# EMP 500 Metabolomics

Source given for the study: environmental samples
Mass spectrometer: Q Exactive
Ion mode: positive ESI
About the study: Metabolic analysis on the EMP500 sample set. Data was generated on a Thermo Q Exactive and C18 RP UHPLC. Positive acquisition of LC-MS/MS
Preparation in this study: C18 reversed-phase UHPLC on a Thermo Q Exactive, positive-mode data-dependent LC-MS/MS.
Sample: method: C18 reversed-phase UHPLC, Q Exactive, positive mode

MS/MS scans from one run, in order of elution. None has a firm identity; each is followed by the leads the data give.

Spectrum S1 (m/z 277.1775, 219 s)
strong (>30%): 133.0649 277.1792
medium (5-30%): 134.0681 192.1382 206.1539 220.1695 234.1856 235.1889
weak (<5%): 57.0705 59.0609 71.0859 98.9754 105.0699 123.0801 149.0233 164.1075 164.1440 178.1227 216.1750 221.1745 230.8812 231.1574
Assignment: Ion formula C15H26NaO3+; adduct and structure open. This ion alone may not settle the call.

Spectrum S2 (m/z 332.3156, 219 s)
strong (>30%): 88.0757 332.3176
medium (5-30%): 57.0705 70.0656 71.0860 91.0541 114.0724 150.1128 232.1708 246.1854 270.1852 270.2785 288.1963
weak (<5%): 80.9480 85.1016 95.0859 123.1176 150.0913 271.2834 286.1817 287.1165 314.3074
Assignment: Ion formula probably C19H42NO3+. Confidence 0.88.
Annotated peaks: m/z 57.0705 C4H9+; m/z 70.0656 C4H8N+; m/z 71.0860 C5H11+; m/z 85.1016 C6H13+; m/z 88.0757 C4H10NO+; m/z 91.0541 C7H7+; m/z 95.0859 C7H11+; m/z 123.1176 C9H15+; m/z 150.1128 C6H16NO3+; m/z 270.2785 C17H36NO+ loss of C2H6O2; m/z 314.3074 C19H40NO2+ loss of H2O; m/z 332.3176 C19H42NO3+ (precursor)

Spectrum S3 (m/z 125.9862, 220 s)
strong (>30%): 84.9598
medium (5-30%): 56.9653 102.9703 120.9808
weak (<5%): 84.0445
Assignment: Likely calcium adduct ion: CaC3H4NO2+. Confidence 0.65.

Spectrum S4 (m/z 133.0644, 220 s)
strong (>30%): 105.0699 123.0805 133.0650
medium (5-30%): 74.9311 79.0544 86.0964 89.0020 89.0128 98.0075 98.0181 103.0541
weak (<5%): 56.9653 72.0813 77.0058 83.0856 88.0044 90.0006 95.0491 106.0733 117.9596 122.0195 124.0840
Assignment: Neutral losses: CO to 105.0699, CH2O to 103.0541. Low-mass fragments fit 105.0699 C8H9+, 103.0541 C8H7+, 86.0964 C5H12N+, 79.0544 C6H7+.

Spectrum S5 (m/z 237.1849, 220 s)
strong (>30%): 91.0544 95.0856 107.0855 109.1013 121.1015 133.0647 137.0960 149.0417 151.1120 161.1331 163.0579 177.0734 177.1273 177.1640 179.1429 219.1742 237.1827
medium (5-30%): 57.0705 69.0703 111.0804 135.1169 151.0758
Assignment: Neutral losses: H2O to 219.1742, C2H4O2 to 177.1640. Low-mass fragments fit 161.1331 C12H17+, 135.1169 C10H15+, 121.1015 C9H13+, 109.1013 C8H13+, 107.0855 C8H11+, 95.0856 C7H11+, 91.0544 C7H7+, 69.0703 C5H9+, 57.0705 C4H9+. Often a marker: 91.0544 (benzyl or tropylium); isomers are possible.

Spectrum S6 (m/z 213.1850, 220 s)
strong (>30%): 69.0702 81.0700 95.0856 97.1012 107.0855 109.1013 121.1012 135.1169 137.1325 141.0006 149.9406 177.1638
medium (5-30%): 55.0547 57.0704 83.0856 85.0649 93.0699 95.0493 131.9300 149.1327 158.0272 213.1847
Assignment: Likely formula C13H24O2 ([M+H]+, ion C13H25O2+). Confidence 0.88.
Annotated peaks: m/z 55.0547 C4H7+; m/z 57.0704 C4H9+; m/z 69.0702 C5H9+; m/z 81.0700 C6H9+; m/z 83.0856 C6H11+; m/z 85.0649 C5H9O+; m/z 93.0699 C7H9+; m/z 95.0493 C6H7O+; m/z 95.0856 C7H11+; m/z 97.1012 C7H13+; m/z 107.0855 C8H11+; m/z 109.1013 C8H13+; m/z 135.1169 C10H15+ loss of C3H10O2; m/z 137.1325 C10H17+ loss of C3H8O2; m/z 149.1327 C11H17+ loss of C2H8O2; m/z 177.1638 C13H21+ loss of 2 H2O; m/z 213.1847 C13H25O2+ (precursor)

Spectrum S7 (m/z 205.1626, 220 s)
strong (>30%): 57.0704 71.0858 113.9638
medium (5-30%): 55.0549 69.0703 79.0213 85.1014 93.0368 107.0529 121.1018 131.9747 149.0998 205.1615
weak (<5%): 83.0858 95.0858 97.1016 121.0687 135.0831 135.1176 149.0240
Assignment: Likely formula C11H24OS ([M+H]+, ion C11H25OS+). Confidence 0.90.
Annotated peaks: m/z 55.0549 C4H7+; m/z 57.0704 C4H9+; m/z 69.0703 C5H9+; m/z 71.0858 C5H11+; m/z 79.0213 C2H7OS+; m/z 83.0858 C6H11+; m/z 85.1014 C6H13+; m/z 93.0368 C3H9OS+; m/z 107.0529 C4H11OS+ loss of C7H14; m/z 135.0831 C6H15OS+ loss of C5H10; m/z 149.0998 C7H17OS+ loss of C4H8; m/z 205.1615 C11H25OS+ (precursor)

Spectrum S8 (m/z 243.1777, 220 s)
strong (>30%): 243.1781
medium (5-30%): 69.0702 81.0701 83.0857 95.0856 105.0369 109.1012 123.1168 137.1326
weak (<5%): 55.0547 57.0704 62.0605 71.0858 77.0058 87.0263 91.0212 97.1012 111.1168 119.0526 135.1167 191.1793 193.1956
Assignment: Ion formula probably C14H27OS+. Confidence 0.51.
Annotated peaks: m/z 55.0547 C4H7+; m/z 57.0704 C4H9+; m/z 69.0702 C5H9+; m/z 71.0858 C5H11+; m/z 77.0058 C2H5OS+; m/z 81.0701 C6H9+; m/z 83.0857 C6H11+; m/z 87.0263 C4H7S+; m/z 91.0212 C3H7OS+; m/z 95.0856 C7H11+; m/z 97.1012 C7H13+; m/z 105.0369 C4H9OS+; m/z 109.1012 C8H13+; m/z 111.1168 C8H15+; m/z 119.0526 C5H11OS+; m/z 123.1168 C9H15+; m/z 135.1167 C10H15+; m/z 137.1326 C10H17+; m/z 191.1793 C14H23+ loss of H4OS; m/z 193.1956 C14H25+ loss of H2OS; m/z 243.1781 C14H27OS+ (precursor)

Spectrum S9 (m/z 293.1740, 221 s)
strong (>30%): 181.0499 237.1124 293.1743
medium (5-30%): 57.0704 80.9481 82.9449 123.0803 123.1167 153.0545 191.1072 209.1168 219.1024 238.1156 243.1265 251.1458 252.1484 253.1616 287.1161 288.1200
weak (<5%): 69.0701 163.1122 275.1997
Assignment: Likely formula C17H24O4 ([M+H]+, ion C17H25O4+). A better scan would help confirm this. Confidence 0.88.
Annotated peaks: m/z 57.0704 C4H9+; m/z 69.0701 C5H9+; m/z 123.0803 C8H11O+; m/z 123.1167 C9H15+; m/z 153.0545 C8H9O3+; m/z 163.1122 C11H15O+; m/z 181.0499 C9H9O4+; m/z 191.1072 C12H15O2+; m/z 209.1168 C12H17O3+ loss of C5H8O; m/z 219.1024 C13H15O3+ loss of C4H10O; m/z 237.1124 C13H17O4+ loss of C4H8; m/z 293.1743 C17H25O4+ (precursor)

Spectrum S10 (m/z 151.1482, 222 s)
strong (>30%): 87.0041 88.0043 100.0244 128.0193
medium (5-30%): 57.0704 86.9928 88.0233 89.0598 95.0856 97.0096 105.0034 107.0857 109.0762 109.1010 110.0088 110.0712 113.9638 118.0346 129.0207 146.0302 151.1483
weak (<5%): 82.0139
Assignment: Ion formula C11H19+; adduct and structure open. A better scan would help confirm this. Much of the strong signal is not assigned to this ion.

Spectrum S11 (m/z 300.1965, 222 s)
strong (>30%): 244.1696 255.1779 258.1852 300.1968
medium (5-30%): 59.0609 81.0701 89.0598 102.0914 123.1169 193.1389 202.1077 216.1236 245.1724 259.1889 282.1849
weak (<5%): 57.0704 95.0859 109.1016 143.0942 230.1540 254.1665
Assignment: Likely formula C19H25NO2 ([M+H]+, ion C19H26NO2+). Confidence 0.80.
Annotated peaks: m/z 57.0704 C4H9+; m/z 81.0701 C6H9+; m/z 95.0859 C7H11+; m/z 102.0914 C5H12NO+; m/z 109.1016 C8H13+; m/z 123.1169 C9H15+; m/z 230.1540 C15H20NO+ loss of C4H6O; m/z 244.1696 C16H22NO+ loss of C3H4O; m/z 258.1852 C17H24NO+ loss of C2H2O; m/z 282.1849 C19H24NO+ loss of H2O; m/z 300.1968 C19H26NO2+ (precursor)

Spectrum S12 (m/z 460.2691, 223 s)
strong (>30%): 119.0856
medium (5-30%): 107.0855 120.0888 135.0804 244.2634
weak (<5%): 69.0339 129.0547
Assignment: Formula candidates: C26H38NO6+ 0.57. Assuming C26H38NO6+: main product ions: 135.0804 C9H11O+, 119.0856 C9H11+, 107.0855 C8H11+, 69.0339 C4H5O+. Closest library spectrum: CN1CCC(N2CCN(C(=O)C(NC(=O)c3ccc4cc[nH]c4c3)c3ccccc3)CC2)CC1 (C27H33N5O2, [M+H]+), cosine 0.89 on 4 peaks; too weak to name it.

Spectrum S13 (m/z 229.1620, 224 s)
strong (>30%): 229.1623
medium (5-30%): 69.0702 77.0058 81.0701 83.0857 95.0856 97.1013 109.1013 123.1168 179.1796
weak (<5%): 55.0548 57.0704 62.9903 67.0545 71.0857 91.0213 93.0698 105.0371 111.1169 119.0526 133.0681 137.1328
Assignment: Likely formula C13H24OS ([M+H]+, ion C13H25OS+). Confidence 0.81.
Annotated peaks: m/z 55.0548 C4H7+; m/z 57.0704 C4H9+; m/z 62.9903 CH3OS+; m/z 67.0545 C5H7+; m/z 69.0702 C5H9+; m/z 71.0857 C5H11+; m/z 77.0058 C2H5OS+; m/z 81.0701 C6H9+; m/z 83.0857 C6H11+; m/z 91.0213 C3H7OS+; m/z 93.0698 C7H9+; m/z 95.0856 C7H11+; m/z 97.1013 C7H13+; m/z 105.0371 C4H9OS+; m/z 109.1013 C8H13+; m/z 111.1169 C8H15+; m/z 119.0526 C5H11OS+; m/z 123.1168 C9H15+; m/z 133.0681 C6H13OS+ loss of C7H12; m/z 137.1328 C10H17+ loss of C3H8OS; m/z 179.1796 C13H23+ loss of H2OS; m/z 229.1623 C13H25OS+ (precursor)

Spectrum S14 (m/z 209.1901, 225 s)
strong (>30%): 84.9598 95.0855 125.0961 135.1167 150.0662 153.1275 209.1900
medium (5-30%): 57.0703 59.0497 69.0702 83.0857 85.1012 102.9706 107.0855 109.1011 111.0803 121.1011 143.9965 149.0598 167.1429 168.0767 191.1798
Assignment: Ion formula C14H25O+; adduct and structure open. Confidence 1.00.
Ranked candidates for C14H26O2 [M+H-H2O]+: 29% 2,4,7,9-Tetramethyl-5-decyne-4,7-diol, CC(C)CC(C)(O)C#CC(C)(O)CC(C)C; 71% something else
Annotated peaks: m/z 57.0703 C4H9+; m/z 59.0497 C3H7O+; m/z 69.0702 C5H9+; m/z 83.0857 C6H11+; m/z 85.1012 C6H13+; m/z 95.0855 C7H11+; m/z 107.0855 C8H11+; m/z 109.1011 C8H13+; m/z 111.0803 C7H11O+ loss of C7H14; m/z 121.1011 C9H13+ loss of C5H12O; m/z 125.0961 C8H13O+ loss of C6H12; m/z 135.1167 C10H15+ loss of C4H10O; m/z 153.1275 C10H17O+ loss of C4H8; m/z 167.1429 C11H19O+ loss of C3H6; m/z 191.1798 C14H23+ loss of H2O; m/z 209.1900 C14H25O+ (precursor)

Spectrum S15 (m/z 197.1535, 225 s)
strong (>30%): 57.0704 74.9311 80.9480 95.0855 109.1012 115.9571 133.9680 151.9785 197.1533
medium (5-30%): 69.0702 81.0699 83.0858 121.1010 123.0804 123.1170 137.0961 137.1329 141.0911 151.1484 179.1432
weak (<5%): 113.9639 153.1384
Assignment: Likely formula C12H20O2 ([M+H]+, ion C12H21O2+).

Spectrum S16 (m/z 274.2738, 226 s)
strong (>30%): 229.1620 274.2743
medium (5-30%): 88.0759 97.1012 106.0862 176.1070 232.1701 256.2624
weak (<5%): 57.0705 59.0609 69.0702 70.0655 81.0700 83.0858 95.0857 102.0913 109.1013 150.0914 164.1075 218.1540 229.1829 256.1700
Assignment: Ion formula probably C16H36NO2+.

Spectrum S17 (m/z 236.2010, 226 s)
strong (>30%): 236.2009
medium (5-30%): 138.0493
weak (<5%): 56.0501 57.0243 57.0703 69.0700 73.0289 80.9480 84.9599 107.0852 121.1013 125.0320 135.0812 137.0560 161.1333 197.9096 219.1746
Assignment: Ion formula probably C15H26NO+.

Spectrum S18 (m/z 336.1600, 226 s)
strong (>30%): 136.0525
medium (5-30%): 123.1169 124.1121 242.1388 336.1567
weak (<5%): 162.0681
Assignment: Low-mass fragments fit 124.1121 C8H14N+, 123.1169 C9H15+.

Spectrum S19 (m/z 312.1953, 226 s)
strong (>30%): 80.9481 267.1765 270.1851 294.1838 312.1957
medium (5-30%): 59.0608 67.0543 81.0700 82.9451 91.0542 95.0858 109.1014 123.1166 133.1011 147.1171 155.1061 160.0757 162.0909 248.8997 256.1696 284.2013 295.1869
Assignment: Ion formula probably C20H26NO2+. A better scan would help confirm this. Confidence 0.68.
Annotated peaks: m/z 67.0543 C5H7+; m/z 81.0700 C6H9+; m/z 91.0542 C7H7+; m/z 95.0858 C7H11+; m/z 109.1014 C8H13+; m/z 123.1166 C9H15+; m/z 133.1011 C10H13+; m/z 147.1171 C11H15+; m/z 155.1061 C9H15O2+; m/z 160.0757 C10H10NO+; m/z 162.0909 C10H12NO+; m/z 256.1696 C17H22NO+ loss of C3H4O; m/z 270.1851 C18H24NO+ loss of C2H2O; m/z 284.2013 C19H26NO+ loss of CO; m/z 294.1838 C20H24NO+ loss of H2O; m/z 312.1957 C20H26NO2+ (precursor)

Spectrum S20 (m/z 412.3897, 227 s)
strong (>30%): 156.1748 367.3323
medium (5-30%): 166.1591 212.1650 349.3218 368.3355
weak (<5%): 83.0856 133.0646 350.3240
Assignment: Ion formula probably C24H50N3O2+. Confidence 0.60.
Annotated peaks: m/z 156.1748 C10H22N+; m/z 166.1591 C11H20N+; m/z 212.1650 C12H22NO2+; m/z 349.3218 C22H41N2O+ loss of C2H9NO; m/z 367.3323 C22H43N2O2+ loss of C2H7N

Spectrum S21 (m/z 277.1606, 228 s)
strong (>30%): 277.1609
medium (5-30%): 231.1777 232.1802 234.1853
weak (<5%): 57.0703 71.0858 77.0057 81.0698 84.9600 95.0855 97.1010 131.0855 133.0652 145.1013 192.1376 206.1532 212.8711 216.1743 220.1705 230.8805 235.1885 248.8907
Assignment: Ion formula probably C15H26NaOS+. This ion alone may not settle the call.

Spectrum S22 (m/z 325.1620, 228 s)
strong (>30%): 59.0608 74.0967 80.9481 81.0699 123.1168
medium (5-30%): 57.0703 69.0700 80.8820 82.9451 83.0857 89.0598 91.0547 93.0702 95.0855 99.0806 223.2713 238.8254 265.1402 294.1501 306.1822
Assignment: Ion formula C15H26NaO6+; adduct and structure open. A better scan would help confirm this.
